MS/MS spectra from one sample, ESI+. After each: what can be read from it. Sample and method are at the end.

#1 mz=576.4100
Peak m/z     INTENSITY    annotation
89.060       999          C4H9O2+
133.086      751          C6H13O3+
277.216      483          C18H29O2+
121.065      324          C8H9O+
233.189      305          C16H25O+
559.384      282          C30H55O9+
177.112      244          C8H17O4+
165.091      226          C10H13O2+
87.044       159          C4H7O2+
447.259      120          C22H39O9+
147.080      115          C10H11O+
209.117      95           C12H17O3+
321.242      77
576.409      43           C30H58NO9+ (precursor)
Best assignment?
Tentatively Anapoe-X-114, CC(C)(C)CC(C)(C)c1ccc(OCCOCCOCCOCCOCCOCCOCCOCCO)cc1 (C30H54O9, [M+NH4]+). Eluted at 5.2 min.
Possible structures for C30H54O9 [M+NH4]+ (probability): Anapoe-X-114, CC(C)(C)CC(C)(C)c1ccc(OCCOCCOCCOCCOCCOCCOCCOCCO)cc1 (0.53); CCCCCCCCc1ccc(OCCOCCOCCOCCOCCOCCOCCOCCO)cc1 (0.11); not listed (0.36)

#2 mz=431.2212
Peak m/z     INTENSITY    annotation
165.091      999          C10H13O2+
225.091      957          C15H13O2+
224.084      141          C15H12O2+•
389.175      120          C25H25O4+
371.162      103
239.070      99           C15H11O3+
266.131      78
265.121      62           C18H17O2+
223.076      57           C15H11O2+
133.065      52           C9H9O+
267.138      51           C18H19O2+
211.075      44           C14H11O2+
251.107      43           C17H15O2+
137.096      25
Annotation?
Ion formula probably C28H31O4+. Eluted at 5.2 min.

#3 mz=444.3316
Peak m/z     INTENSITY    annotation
315.180      999          C16H27O6+ from *c1ccc(OCCOCCOCCOCCOCCO)cc1
121.065      553          C8H9O+
89.060       543
133.086      463
165.091      343          C10H13O2+
119.086      306          C9H11+
427.305      272          C24H43O6+
209.118      161          C12H17O3+
233.190      144          C16H25O+ from *CCOc1ccc(C(C)(C)CC(C)(C)C)cc1
277.216      136
147.080      95           C10H11O+
177.112      76
133.065      61           C9H9O+
254.139      56
Which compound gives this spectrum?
Likely CC(C)(C)CC(C)(C)c1ccc(OCCOCCOCCOCCOCCO)cc1 (C24H42O6, [M+NH4]+). Eluted at 5.3 min.
Possible structures for C24H42O6 [M+NH4]+ (probability): CC(C)(C)CC(C)(C)c1ccc(OCCOCCOCCOCCOCCO)cc1 (0.74); not listed (0.26)

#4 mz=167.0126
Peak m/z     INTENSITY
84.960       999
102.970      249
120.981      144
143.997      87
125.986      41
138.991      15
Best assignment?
Likely inorganic or metal-containing ion. Eluted at 5.3 min.

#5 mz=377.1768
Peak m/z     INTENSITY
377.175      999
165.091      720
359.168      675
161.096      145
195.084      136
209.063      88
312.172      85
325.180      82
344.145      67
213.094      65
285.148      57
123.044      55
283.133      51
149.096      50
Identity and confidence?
Neutral losses: H2O to 359.168. Tentative formulas, best first: C21H29O4S+ (100% of fragment height). If C21H29O4S+: main product ions: 359.168 C21H27O3S+, 325.180 C21H25O3+, 285.148 C18H21O3+, 283.133 C18H19O3+, 213.094 C11H17O2S+, 209.063 C11H13O2S+, 195.084 C11H15OS+, 165.091 C10H13O2+, 161.096 C11H13O+, 149.096 C10H13O+, 123.044 C7H7O2+. Eluted at 5.3 min.

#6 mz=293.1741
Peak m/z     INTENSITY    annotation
293.173      999          C17H25O4+ (precursor)
237.112      574          C13H17O4+
233.154      244          C15H21O2+
209.117      212          C12H17O3+
81.070       205          C6H9+
181.049      107          C9H9O4+
219.102      74           C13H15O3+
107.085      72           C8H11+
95.086       62           C7H11+
208.183      55
278.092      53
163.039      53           C9H7O3+
78.029       52
105.070      52           C8H9+
Identity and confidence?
Ion C17H25O4+, likely [M+H]+ of C17H24O4; structure open. Eluted at 5.3 min.
Possible structures for C17H24O4 [M+H]+ (probability): CCC(C)C(=O)c1c(OC)cc2c(c1O)CCC(C)(C)O2 (0.12); not listed (0.88)

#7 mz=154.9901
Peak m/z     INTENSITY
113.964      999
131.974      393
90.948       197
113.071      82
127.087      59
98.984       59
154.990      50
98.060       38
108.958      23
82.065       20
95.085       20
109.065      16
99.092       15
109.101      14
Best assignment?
Likely inorganic or metal-containing ion. Eluted at 5.4 min.

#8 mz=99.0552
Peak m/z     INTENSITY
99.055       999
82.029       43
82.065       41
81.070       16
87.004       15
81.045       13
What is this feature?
Ion C4H7N2O+, likely [M+H]+ of C4H6N2O; structure open. Eluted at 5.4 min.

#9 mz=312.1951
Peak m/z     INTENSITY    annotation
312.195      999          C20H26NO2+ (precursor)
164.107      338          C10H14NO+
269.141      212          C17H19NO2+•
254.117      145          C16H16NO2+
268.133      106          C17H18NO2+
282.149      104          C18H20NO2+
297.172      80           C19H23NO2+•
270.149      70           C17H20NO2+
284.164      49           C18H22NO2+
137.096      41           C9H13O+
296.164      31           C19H22NO2+
162.091      30           C10H12NO+
271.156      26
240.102      25           C15H14NO2+
What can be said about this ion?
Tentatively CC1=CC(=O)C(C(C)C)=CC1=Nc1cc(C(C)C)c(O)cc1C or a related isomer (C20H25NO2, [M+H]+). Eluted at 5.4 min.
Possible structures for C20H25NO2 [M+H]+ (probability): CC1=CC(=O)C(C(C)C)=CC1=Nc1cc(C(C)C)c(O)cc1C (0.41); not listed (0.59)

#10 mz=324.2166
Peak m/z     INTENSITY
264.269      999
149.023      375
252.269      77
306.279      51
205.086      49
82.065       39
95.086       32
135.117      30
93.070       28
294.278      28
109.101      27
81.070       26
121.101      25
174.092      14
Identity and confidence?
Ion formula probably C18H30NO4+. Eluted at 5.5 min.

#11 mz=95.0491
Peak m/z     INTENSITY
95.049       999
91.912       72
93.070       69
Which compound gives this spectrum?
The ion is C6H7O+. May be an in-source fragment. Eluted at 5.5 min.

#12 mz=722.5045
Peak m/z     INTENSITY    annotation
89.060       999          C4H9O2+
133.086      719          C6H13O3+
291.232      341          C19H31O2+
247.206      277          C17H27O+
87.044       266          C4H7O2+
85.101       203          C6H13+
177.112      164          C8H17O4+
121.065      162          C8H9O+
147.080      134          C10H11O+
165.091      102          C10H13O2+
131.070      87           C6H11O3+
335.259      69           C21H35O3+
149.096      61           C10H13O+
175.097      61           C8H15O4+
Best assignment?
Tentatively CCCCCCCCCc1ccc(OCCOCCOCCOCCOCCOCCOCCOCCOCCOCCOCCO)cc1 or a related isomer (C37H68O12, [M+NH4]+). Eluted at 5.5 min.
Possible structures for C37H68O12 [M+NH4]+ (probability): CCCCCCCCCc1ccc(OCCOCCOCCOCCOCCOCCOCCOCCOCCOCCOCCO)cc1 (0.37); CCCCCCC(C)(C)c1ccc(OCCOCCOCCOCCOCCOCCOCCOCCOCCOCCOCCO)cc1 (0.11); CCC(C)CCC(CC)c1ccc(OCCOCCOCCOCCOCCOCCOCCOCCOCCOCCOCCO)cc1 (0.06); not listed (0.46)

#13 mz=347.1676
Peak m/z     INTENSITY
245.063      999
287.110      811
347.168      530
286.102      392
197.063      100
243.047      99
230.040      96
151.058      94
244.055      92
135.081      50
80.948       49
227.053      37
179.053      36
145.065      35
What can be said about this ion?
Low-mass fragments fit 135.081 C9H11O+. Tentative formulas, best first: C20H27O3S+ (82% of fragment height). Eluted at 5.5 min.

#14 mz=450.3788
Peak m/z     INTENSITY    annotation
145.122      999          C8H17O2+
131.086      142          C10H11+
285.185      109
447.348      88
448.350      32
87.044       31
415.081      11
91.076       11
Identity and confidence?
Ion formula probably C24H52NO6+. This scan alone may not settle the call. Eluted at 5.6 min.

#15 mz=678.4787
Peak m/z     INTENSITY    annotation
89.060       999          C4H9O2+
133.086      757          C6H13O3+
291.232      397          C19H31O2+
247.206      284          C17H27O+
85.101       219          C6H13+
177.112      216          C8H17O4+
121.065      216          C8H9O+
87.044       211          C4H7O2+
147.081      122          C10H11O+
165.091      112          C10H13O2+
335.259      85           C21H35O3+
661.451      78           C35H65O11+
131.070      75           C6H11O3+
149.096      66           C10H13O+
What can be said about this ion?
Tentatively CCCCCCCCCc1ccc(OCCOCCOCCOCCOCCOCCOCCOCCOCCOCCO)cc1 or a related isomer (C35H64O11, [M+NH4]+). Eluted at 5.6 min.
Possible structures for C35H64O11 [M+NH4]+ (probability): CCCCCCCCCc1ccc(OCCOCCOCCOCCOCCOCCOCCOCCOCCOCCO)cc1 (0.18); CCCCCCC(C)(C)c1ccc(OCCOCCOCCOCCOCCOCCOCCOCCOCCOCCO)cc1 (0.14); CC(C)CC(C)CC(C)c1ccc(OCCOCCOCCOCCOCCOCCOCCOCCOCCOCCO)cc1 (0.06); not listed (0.62)

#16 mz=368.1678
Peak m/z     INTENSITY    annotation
368.168      999          C22H26NO2S+ (precursor)
325.113      223          C19H19NO2S+•
218.064      135          C12H12NOS+
353.145      66           C21H23NO2S+•
219.071      51           C12H13NOS+•
335.188      33           C22H25NO2+•
194.063      22           C10H12NOS+
310.089      22           C18H16NO2S+
203.040      14
320.164      13           C21H22NO2+
292.133      13           C19H18NO2+
160.076      10           C10H10NO+
161.084      10
338.120      9            C20H20NO2S+
Annotation?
Ion C22H26NO2S+, likely [M+H]+ of C22H25NO2S; structure open. Eluted at 5.6 min.

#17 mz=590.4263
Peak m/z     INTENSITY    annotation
89.060       999
133.086      711
291.232      439          C19H31O2+
121.065      287          C8H9O+
247.206      278          C17H27O+
85.101       224          C6H13+
165.091      210          C10H13O2+
177.112      202
573.400      161          C31H57O9+
87.044       149          C4H7O2+
147.081      120          C10H11O+
447.259      88           C22H39O9+
335.259      75
209.118      74           C12H17O3+
Best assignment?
Tentatively CCCCCCCCCc1ccc(OCCOCCOCCOCCOCCOCCOCCOCCO)cc1 or a related isomer (C31H56O9, [M+NH4]+). Eluted at 5.6 min.
Possible structures for C31H56O9 [M+NH4]+ (probability): CCCCCCCCCc1ccc(OCCOCCOCCOCCOCCOCCOCCOCCO)cc1 (0.30); CCCCCCC(C)(C)c1ccc(OCCOCCOCCOCCOCCOCCOCCOCCO)cc1 (0.20); not listed (0.50)

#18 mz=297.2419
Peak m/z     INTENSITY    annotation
279.232      999          C18H31O2+
153.128      972          C10H17O+
95.086       673          C7H11+
81.070       565          C6H9+
135.117      489          C10H15+
121.101      461          C9H13+
109.101      452          C8H13+
83.086       413          C6H11+
93.070       412          C7H9+
107.086      341          C8H11+
261.222      329          C18H29O+
233.227      305          C17H29+
243.211      237          C18H27+
123.117      228          C9H15+
Annotation?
Probably FA 18:2;O, C18H32O3, as [M+H]+. Eluted at 5.6 min.

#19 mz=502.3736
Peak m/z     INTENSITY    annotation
89.060       999
133.086      725
121.065      595          C8H9O+
359.207      546          C18H31O7+
165.091      461          C10H13O2+
291.232      385
247.206      292          C17H27O+
485.348      280          C27H49O7+
85.101       208          C6H13+
177.112      195
209.117      171          C12H17O3+
147.080      132          C10H11O+
163.112      85           C11H15O+
87.044       81           C4H7O2+
What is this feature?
Tentatively CCCCCCCCCc1ccc(OCCOCCOCCOCCOCCOCCO)cc1 or a related isomer (C27H48O7, [M+NH4]+). Eluted at 5.6 min.
Possible structures for C27H48O7 [M+NH4]+ (probability): CCCCCCC(C)(C)c1ccc(OCCOCCOCCOCCOCCOCCO)cc1 (0.21); CCCCCCCCCc1ccc(OCCOCCOCCOCCOCCOCCO)cc1 (0.14); not listed (0.65)

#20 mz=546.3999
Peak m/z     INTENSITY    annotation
89.060       999
133.086      727
121.065      441          C8H9O+
291.232      376          C19H31O2+
165.091      279          C10H13O2+
247.206      270          C17H27O+
529.374      238          C29H53O8+
177.112      223
85.101       200          C6H13+
403.233      187          C20H35O8+
147.080      148          C10H11O+
209.117      122          C12H17O3+
149.096      115          C10H13O+
87.044       104          C4H7O2+
Best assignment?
Tentatively CCCCCCCCCc1ccc(OCCOCCOCCOCCOCCOCCOCCO)cc1 or a related isomer (C29H52O8, [M+NH4]+). Eluted at 5.6 min.
Possible structures for C29H52O8 [M+NH4]+ (probability): CCCCCCCCCc1ccc(OCCOCCOCCOCCOCCOCCOCCO)cc1 (0.22); CCCCCCC(C)(C)c1ccc(OCCOCCOCCOCCOCCOCCOCCO)cc1 (0.18); not listed (0.60)

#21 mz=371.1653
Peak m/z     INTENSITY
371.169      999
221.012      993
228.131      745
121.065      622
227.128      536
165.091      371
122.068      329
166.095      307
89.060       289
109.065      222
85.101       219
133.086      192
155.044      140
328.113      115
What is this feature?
Low-mass fragments fit 133.086 C6H13O3+, 121.065 C8H9O+, 109.065 C7H9O+, 89.060 C4H9O2+, 85.101 C6H13+. Eluted at 5.6 min.

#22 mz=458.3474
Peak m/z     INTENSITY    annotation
315.180      999          C16H27O6+
89.060       897
121.065      760          C8H9O+
133.086      640
165.091      570          C10H13O2+
441.321      291          C25H45O6+
291.232      226
209.117      204          C12H17O3+
85.101       203          C6H13+
247.206      181          C17H27O+
147.080      136          C10H11O+
177.112      100
119.086      89           C9H11+
93.070       76           C7H9+
Best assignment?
Tentatively CCCCCCCCCc1ccc(OCCOCCOCCOCCOCCO)cc1 or a related isomer (C25H44O6, [M+NH4]+). Likely class: Benzene and substituted derivatives. Eluted at 5.6 min.
Possible structures for C25H44O6 [M+NH4]+ (probability): CCCCCCC(C)(C)c1ccc(OCCOCCOCCOCCOCCO)cc1 (0.28); CCCCCCCCCc1ccc(OCCOCCOCCOCCOCCO)cc1 (0.14); not listed (0.58)

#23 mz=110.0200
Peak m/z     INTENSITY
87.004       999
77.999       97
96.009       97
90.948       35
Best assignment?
Reads as magnesium adduct ion (MgC2H4N3O+). Eluted at 5.7 min.

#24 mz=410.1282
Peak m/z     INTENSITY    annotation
105.070      999          C8H9+
410.128      730          C21H26Cl2NO3+ (precursor)
217.018      441          C10H11Cl2O+
356.141      123          C21H23ClNO2+
181.041      62           C10H10ClO+
153.047      62           C9H10Cl+
260.024      60           C11H12Cl2NO2+
242.013      33
243.021      28
91.054       27
133.101      26
79.054       26
227.998      23
208.052      22
Which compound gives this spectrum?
Ion C21H26Cl2NO3+, likely [M+H]+ of C21H25Cl2NO3; structure open. Eluted at 5.7 min.

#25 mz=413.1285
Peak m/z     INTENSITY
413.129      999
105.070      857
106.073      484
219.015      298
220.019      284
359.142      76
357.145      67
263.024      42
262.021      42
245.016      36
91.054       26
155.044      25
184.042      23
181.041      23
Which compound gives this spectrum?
Low-mass fragments fit 105.070 C8H9+. Eluted at 5.7 min.

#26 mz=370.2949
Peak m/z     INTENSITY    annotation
219.015      999
220.019      905
227.128      874          C12H19O4+
119.086      686          C9H11+
121.065      659          C8H9O+
165.091      490          C10H13O2+
120.089      426
89.060       293
85.101       206          C6H13+
133.086      182
109.065      103          C7H9O+
93.070       95           C7H9+
155.044      70
139.076      66           C8H11O2+
Identity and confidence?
Ion C21H40NO4+, likely [M+NH4]+ of C21H36O4; structure open. Eluted at 5.7 min.
Possible structures for C21H36O4 [M+NH4]+ (probability): CCCCCCC(C)(C)c1ccc(OCCOCCOCCO)cc1 (0.13); 2-[2-[2-(4-nonylphenoxy)ethoxy]ethoxy]ethanol, CCCCCCCCCc1ccc(OCCOCCOCCO)cc1 (0.06); not listed (0.81)

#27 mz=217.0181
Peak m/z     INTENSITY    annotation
80.948       999
217.018      975          C10H11Cl2O+ (precursor)
153.047      765          C9H10Cl+
181.042      456          C10H10ClO+
117.070      372          C9H9+
90.977       339
146.073      200
145.065      166
115.054      118          C9H7+
182.050      92
174.971      89           C7H5Cl2O+
188.986      41           C8H7Cl2O+
125.015      37
201.994      37
Which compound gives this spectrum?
Ion formula probably C10H11Cl2O+. Eluted at 5.7 min.

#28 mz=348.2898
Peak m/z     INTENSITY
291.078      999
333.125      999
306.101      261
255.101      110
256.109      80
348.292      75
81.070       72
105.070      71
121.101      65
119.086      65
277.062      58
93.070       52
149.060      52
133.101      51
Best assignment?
The ion is C22H38NO2+. This scan alone may not settle the call. Much of the strong signal is not assigned to this ion. Eluted at 5.7 min.

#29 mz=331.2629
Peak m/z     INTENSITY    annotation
331.263      999          C22H35O2+ (precursor)
105.070      376          C8H9+
119.086      338          C9H11+
91.054       330          C7H7+
131.086      270          C10H11+
81.070       262          C6H9+
133.101      262          C10H13+
95.086       244          C7H11+
93.070       180          C7H9+
145.101      174          C11H13+
175.148      144          C13H19+
121.101      116          C9H13+
107.085      114          C8H11+
189.163      106          C14H21+
What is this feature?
Ion C22H35O2+, likely [M+H]+ of C22H34O2; structure open. Eluted at 5.7 min.

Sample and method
Organism: Homo sapiens
Mass spectrometer: Q Exactive
Material: tooth powder
Clinical group: no disease reported
Method: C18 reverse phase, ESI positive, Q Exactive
Extract: methanol-water (1:1)
Project: phase2 1000 teeth
Keywords: Teeth, Stains
Repository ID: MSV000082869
